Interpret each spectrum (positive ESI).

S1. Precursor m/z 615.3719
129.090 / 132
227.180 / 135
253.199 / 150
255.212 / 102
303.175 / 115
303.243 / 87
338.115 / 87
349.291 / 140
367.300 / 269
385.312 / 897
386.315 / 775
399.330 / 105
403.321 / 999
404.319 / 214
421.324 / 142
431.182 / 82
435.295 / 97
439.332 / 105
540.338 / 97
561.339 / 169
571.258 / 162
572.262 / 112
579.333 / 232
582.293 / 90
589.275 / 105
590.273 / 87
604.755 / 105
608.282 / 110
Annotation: The ion is C32H55O11+. A better scan would help confirm this. RT = 4.1 min.
Assigned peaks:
- 129.090: C7H13O2+
- 227.180: C17H23+
- 255.212: C19H27+
- 303.175: C22H23O+
- 385.312: C26H41O2+
- 399.330: C27H43O2+
- 403.321: C26H43O3+
- 439.332: C22H47O8+

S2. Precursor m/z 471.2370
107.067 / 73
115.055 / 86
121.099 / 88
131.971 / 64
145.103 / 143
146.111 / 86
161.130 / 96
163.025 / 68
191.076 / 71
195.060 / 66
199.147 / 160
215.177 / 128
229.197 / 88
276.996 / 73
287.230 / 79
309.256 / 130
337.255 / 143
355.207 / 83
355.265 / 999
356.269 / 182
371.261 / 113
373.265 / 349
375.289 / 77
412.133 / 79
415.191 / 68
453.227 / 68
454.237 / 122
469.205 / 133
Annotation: Best ion formula, uncertain: C24H39O7S+. A better scan would help confirm this. RT = 4.1 min.
Assigned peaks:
- 115.055: C9H7+
- 145.103: C11H13+
- 163.025: C5H7O6+
- 191.076: C8H15O3S+
- 309.256: C23H33+
- 337.255: C21H37OS+
- 355.207: C23H31OS+
- 355.265: C21H39O2S+
- 375.289: C24H39O3+

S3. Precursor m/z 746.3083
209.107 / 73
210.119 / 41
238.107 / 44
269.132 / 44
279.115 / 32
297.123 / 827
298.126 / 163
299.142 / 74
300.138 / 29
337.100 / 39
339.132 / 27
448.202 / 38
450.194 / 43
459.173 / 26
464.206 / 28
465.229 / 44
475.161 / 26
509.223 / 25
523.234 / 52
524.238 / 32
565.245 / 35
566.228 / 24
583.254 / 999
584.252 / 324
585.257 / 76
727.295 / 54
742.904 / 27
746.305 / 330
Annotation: Losses from the precursor: C6H10O5 to 584.252. Candidate ion formulas, none certain: C43H44N3O9+ 0.09. RT = 4.2 min

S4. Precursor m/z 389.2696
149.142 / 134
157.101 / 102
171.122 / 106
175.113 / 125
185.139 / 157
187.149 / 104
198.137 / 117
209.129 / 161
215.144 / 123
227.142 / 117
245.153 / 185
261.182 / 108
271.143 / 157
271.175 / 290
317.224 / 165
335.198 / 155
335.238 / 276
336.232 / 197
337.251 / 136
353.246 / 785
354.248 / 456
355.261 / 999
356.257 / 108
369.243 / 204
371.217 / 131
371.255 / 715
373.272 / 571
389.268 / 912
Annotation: The ion is C24H37O4+. RT = 4.2 min

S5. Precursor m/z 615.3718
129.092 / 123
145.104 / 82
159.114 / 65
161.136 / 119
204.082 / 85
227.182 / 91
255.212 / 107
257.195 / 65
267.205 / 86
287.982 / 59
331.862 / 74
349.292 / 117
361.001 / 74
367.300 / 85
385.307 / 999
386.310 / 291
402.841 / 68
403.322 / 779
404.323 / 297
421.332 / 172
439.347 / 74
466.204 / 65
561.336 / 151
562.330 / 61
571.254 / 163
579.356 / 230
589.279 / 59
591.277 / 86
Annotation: The ion is C32H55O11+. A better scan would help confirm this. RT = 4.1 min

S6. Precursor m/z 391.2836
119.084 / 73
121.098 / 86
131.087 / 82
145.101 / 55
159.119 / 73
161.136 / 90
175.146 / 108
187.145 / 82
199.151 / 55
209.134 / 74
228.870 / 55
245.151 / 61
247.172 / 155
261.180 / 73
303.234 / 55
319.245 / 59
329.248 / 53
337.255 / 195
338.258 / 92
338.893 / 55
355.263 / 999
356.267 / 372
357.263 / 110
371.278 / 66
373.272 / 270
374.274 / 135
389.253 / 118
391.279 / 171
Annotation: The ion is C24H39O4+. Likely class: Steroids and steroid derivatives. A better scan would help confirm this. RT = 4.2 min.
Ranked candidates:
- 3a,7k-chenodeoxy-cholic-acid, CC(CCC(=O)O)C1CCC2C3C(=O)CC4CC(O)CCC4(C)C3CCC12C as [M+H]+ 0.13
- CC(CCC(=O)O)C1CCC2C3CC(=O)C4CC(O)CCC4(C)C3CCC12C as [M+H]+ 0.04
- Muricholic acid, CC(CCC(=O)O)C1CCC2C3C(O)C(O)C4CC(O)CCC4(C)C3CCC12C as [M+H-H2O]+ 0.04
- 3beta-Hydroxy-11-oxo-5beta-cholan-24-oic Acid, CC(CCC(=O)O)C1CCC2C3CCC4CC(O)CCC4(C)C3C(=O)CC12C as [M+H]+ 0.04
- something else 0.75
Assigned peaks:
- 131.087: C10H11+
- 145.101: C11H13+
- 199.151: C15H19+
- 209.134: C16H17+
- 247.172: C16H23O2+
- 303.234: C20H31O2+
- 319.245: C24H31+
- 329.248: C22H33O2+
- 337.255: C24H33O+
- 355.263: C24H35O2+
- 373.272: C24H37O3+

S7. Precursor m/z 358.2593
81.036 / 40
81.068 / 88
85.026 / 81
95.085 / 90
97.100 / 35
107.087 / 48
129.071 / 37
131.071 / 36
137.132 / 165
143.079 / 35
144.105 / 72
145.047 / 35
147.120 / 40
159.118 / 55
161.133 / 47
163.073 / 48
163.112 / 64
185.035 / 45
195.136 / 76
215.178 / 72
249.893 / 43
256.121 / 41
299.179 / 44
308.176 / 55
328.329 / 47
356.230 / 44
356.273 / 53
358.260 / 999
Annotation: Best ion formula, uncertain: C19H36NO5+. A better scan would help confirm this. RT = 4.1 min

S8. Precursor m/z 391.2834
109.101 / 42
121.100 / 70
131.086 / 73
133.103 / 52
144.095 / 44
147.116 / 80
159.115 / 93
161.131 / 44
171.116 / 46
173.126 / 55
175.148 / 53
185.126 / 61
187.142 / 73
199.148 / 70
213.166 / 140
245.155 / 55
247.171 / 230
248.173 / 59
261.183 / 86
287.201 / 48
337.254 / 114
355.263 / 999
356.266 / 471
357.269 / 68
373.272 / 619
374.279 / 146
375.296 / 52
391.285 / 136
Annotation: Likely cholic acid, CC(CCC(=O)O)C1CCC2C3C(O)CC4CC(O)CCC4(C)C3CC(O)C12C or a close isomer (C24H40O5, [M+H-H2O]+). Likely class: Steroids and steroid derivatives. RT = 4.2 min.
Ranked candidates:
- cholic acid, CC(CCC(=O)O)C1CCC2C3C(O)CC4CC(O)CCC4(C)C3CC(O)C12C as [M+H-H2O]+ 0.35
- CC(CCC(=O)O)C1CCC2C3CCC4CC(O)CCC4(C)C34OC4CC12C as [M+H]+ 0.04
- 3beta-Hydroxy-11-oxo-5beta-cholan-24-oic Acid, CC(CCC(=O)O)C1CCC2C3CCC4CC(O)CCC4(C)C3C(=O)CC12C as [M+H]+ 0.04
- CC(CCC(=O)O)C1CCC2C3C(O)CC4CC(O)CCC4(C)C3C(O)CC12C as [M+H-H2O]+ 0.04
- 3alpha,12alpha,15alpha-Trihydroxy-5beta-cholan-24-oic Acid, CC(CCC(=O)O)C1CC(O)C2C3CCC4CC(O)CCC4(C)C3CC(O)C12C as [M+H-H2O]+ 0.04
- something else 0.49
Assigned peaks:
- 109.101: C8H13+
- 131.086: C10H11+
- 133.103: C10H13+
- 147.116: C11H15+
- 171.116: C13H15+
- 175.148: C13H19+
- 199.148: C15H19+
- 213.166: C16H21+
- 245.155: C16H21O2+
- 247.171: C16H23O2+
- 287.201: C19H27O2+
- 337.254: C24H33O+
- 355.263: C24H35O2+
- 373.272: C24H37O3+
- 391.285: C24H39O4+ precursor

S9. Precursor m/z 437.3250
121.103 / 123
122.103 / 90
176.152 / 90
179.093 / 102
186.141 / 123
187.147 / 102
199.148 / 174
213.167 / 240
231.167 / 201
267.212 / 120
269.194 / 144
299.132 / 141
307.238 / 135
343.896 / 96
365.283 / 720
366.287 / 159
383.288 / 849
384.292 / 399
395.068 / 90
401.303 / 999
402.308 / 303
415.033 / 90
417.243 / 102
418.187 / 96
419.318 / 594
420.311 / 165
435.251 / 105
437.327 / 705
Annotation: The ion is C26H45O5+. A better scan would help confirm this. RT = 4.2 min.
Ranked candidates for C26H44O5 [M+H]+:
- CCOC(=O)CCC(C)C1CCC2C3C(O)C(O)C4CC(O)CCC4(C)C3CCC12C 0.07
- CC(CCCCC(=O)O)C1CCC2C3C(O)C(O)C4CC(O)CCC4(C)C3CCC12C 0.06
- CCC1C(O)C2C3CCC(C(C)CCC(=O)O)C3(C)CC(O)C2C2(C)CCC(O)CC12 0.05
- CCC1C(O)C2C(CC(O)C3(C)C(CCC(C)C(=O)O)CCC23)C2(C)CCC(O)CC12 0.03
- CCC1C(O)C2C(CC(O)C3(C)C(C(C)CCC(=O)O)CCC23)C2(C)CCC(O)CC12 0.03
- something else 0.76
Assigned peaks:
- 121.103: C9H13+
- 179.093: C7H15O5+
- 199.148: C15H19+
- 365.283: C26H37O+
- 401.303: C26H41O3+
- 419.318: C26H43O4+
- 437.327: C26H45O5+ precursor

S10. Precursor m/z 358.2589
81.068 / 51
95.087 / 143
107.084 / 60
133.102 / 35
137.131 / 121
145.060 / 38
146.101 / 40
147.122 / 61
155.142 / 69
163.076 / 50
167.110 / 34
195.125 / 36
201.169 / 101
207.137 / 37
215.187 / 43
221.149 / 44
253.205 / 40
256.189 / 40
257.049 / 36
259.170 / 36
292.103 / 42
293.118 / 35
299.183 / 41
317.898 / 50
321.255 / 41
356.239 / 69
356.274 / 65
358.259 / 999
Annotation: Best ion formula, uncertain: C19H36NO5+. A better scan would help confirm this. RT = 4.0 min

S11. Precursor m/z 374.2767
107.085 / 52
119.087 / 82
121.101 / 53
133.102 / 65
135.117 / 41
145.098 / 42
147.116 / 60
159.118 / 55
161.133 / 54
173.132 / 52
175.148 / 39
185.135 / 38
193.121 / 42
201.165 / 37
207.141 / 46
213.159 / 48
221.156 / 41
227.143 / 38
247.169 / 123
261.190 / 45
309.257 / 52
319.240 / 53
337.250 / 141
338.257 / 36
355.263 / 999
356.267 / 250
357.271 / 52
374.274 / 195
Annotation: Low-mass fragments fit 159.118 C12H15+, 133.102 C10H13+. RT = 4.2 min

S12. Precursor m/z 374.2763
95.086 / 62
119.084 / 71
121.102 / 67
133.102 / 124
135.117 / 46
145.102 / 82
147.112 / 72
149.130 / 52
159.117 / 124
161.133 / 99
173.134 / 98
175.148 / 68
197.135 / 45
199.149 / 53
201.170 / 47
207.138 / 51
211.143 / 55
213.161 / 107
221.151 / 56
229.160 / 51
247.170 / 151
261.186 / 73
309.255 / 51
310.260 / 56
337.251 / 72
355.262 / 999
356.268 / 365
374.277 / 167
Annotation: Low-mass fragments fit 145.102 C11H13+, 133.102 C10H13+, 121.102 C9H13+, 95.086 C7H11+. RT = 4.2 min

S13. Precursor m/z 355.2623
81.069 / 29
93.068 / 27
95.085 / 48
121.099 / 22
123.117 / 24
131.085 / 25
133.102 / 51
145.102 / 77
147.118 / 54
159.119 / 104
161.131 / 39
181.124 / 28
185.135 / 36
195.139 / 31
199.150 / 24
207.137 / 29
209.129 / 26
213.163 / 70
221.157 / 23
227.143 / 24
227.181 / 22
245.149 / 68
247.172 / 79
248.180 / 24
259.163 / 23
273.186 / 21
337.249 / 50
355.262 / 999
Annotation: Best ion formula, uncertain: C24H35O2+. Likely class: Steroids and steroid derivatives. Possibly formed in the source. RT = 4.2 min.
Assigned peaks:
- 81.069: C6H9+
- 95.085: C7H11+
- 123.117: C9H15+
- 131.085: C10H11+
- 133.102: C10H13+
- 145.102: C11H13+
- 147.118: C11H15+
- 159.119: C12H15+
- 181.124: C11H17O2+
- 195.139: C12H19O2+
- 199.150: C15H19+
- 207.137: C13H19O2+
- 213.163: C16H21+
- 221.157: C14H21O2+
- 227.143: C16H19O+
- 227.181: C17H23+
- 247.172: C16H23O2+
- 273.186: C18H25O2+
- 355.262: C24H35O2+ precursor

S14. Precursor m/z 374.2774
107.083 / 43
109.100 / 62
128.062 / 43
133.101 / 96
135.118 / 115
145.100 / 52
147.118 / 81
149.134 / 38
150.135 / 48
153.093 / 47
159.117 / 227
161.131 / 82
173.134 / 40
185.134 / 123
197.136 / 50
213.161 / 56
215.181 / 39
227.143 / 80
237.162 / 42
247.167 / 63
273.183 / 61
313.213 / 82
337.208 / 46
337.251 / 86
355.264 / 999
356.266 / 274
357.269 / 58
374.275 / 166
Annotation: Low-mass fragments fit 135.118 C10H15+. Candidate ion formulas, none certain: C22H36N3O2+ 0.16. RT = 4.0 min

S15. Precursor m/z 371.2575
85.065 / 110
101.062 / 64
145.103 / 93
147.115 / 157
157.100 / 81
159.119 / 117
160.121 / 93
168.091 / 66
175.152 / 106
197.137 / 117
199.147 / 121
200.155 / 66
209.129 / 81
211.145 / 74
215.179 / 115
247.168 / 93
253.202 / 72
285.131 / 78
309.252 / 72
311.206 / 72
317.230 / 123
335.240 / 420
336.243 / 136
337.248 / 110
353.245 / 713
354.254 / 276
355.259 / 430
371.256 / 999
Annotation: Best ion formula, uncertain: C24H35O3+. RT = 4.2 min

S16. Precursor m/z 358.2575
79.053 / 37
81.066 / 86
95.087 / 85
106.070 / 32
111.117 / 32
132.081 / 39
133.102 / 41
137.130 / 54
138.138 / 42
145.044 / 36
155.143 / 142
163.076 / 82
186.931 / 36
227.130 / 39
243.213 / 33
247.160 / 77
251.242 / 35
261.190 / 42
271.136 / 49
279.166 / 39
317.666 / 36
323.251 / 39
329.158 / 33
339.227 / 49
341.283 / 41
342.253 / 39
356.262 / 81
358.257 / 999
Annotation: Best ion formula, uncertain: C19H36NO5+. A better scan would help confirm this. RT = 4.1 min

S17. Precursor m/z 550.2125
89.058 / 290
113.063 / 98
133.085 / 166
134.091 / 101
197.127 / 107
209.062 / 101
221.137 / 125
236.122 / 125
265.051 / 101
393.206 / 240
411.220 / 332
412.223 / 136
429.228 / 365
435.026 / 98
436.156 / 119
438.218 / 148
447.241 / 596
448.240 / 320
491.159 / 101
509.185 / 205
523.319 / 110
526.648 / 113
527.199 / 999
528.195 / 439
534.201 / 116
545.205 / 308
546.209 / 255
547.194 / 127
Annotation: Unknown. RT = 4.2 min

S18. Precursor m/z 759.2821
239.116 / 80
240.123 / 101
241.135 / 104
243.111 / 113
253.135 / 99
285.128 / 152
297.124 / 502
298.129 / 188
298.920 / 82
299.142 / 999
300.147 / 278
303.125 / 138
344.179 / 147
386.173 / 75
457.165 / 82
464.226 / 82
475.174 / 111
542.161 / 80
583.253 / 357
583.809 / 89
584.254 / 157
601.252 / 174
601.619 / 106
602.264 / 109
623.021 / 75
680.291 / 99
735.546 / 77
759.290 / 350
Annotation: Best ion formula, uncertain: C39H43N4O12+. A better scan would help confirm this. RT = 4.1 min.
Assigned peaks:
- 240.123: C12H18NO4+
- 241.135: C15H17N2O+
- 253.135: C16H17N2O+
- 297.124: C17H17N2O3+
- 344.179: C22H22N3O+
- 386.173: C20H24N3O5+
- 542.161: C29H24N3O8+
- 759.290: C39H43N4O12+ precursor

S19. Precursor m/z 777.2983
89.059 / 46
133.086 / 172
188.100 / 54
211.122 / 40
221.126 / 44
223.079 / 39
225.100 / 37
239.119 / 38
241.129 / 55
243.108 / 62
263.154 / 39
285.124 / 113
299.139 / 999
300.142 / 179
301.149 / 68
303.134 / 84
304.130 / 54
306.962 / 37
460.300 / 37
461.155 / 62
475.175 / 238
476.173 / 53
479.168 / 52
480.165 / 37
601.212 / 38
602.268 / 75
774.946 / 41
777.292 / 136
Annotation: Ion C39H45N4O13+, likely [M+H]+ of C39H44N4O13; structure open. RT = 4.2 min.
Assigned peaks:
- 133.086: C6H13O3+
- 211.122: C14H15N2+
- 221.126: C7H17N4O4+
- 285.124: C16H17N2O3+
- 303.134: C16H19N2O4+
- 304.130: C15H18N3O4+
- 777.292: C39H45N4O13+ precursor

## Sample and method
Species: Homo sapiens
Mass spectrometer: impact
Study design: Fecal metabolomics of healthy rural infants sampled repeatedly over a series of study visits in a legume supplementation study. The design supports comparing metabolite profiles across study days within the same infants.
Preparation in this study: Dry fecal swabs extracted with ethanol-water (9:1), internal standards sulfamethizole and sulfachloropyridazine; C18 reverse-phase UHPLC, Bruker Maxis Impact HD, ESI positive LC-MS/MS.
Clinical group: healthy
Method: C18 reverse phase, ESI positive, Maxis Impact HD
Time: day 0
Material: feces
Extract: ethanol-water (9:1)
Data set: Malawi Legume Study
